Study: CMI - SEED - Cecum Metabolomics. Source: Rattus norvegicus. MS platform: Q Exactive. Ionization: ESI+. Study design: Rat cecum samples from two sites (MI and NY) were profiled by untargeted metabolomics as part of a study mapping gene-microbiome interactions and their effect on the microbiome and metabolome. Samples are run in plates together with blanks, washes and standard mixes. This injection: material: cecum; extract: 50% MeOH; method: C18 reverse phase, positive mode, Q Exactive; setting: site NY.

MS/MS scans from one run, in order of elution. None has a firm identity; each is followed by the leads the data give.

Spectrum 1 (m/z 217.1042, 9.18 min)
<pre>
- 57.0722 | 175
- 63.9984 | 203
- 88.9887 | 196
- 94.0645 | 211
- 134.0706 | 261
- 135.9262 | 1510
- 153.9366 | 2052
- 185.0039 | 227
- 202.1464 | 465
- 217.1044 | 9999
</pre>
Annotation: Likely inorganic or metal-containing ion. Estimated probability 0.80.

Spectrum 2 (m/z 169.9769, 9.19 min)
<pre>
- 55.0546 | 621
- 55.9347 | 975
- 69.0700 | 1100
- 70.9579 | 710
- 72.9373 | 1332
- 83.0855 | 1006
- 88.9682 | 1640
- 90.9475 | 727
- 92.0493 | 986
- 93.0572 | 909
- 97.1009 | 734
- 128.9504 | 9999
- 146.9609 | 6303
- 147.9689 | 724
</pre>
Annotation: Likely inorganic or metal-containing ion. Estimated probability 0.80.

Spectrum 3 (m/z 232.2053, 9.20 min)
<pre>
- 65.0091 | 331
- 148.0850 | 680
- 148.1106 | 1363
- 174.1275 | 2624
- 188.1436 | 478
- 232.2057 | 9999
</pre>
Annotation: The ion is C16H26N+. This scan alone may not settle the call. Estimated probability 0.98.
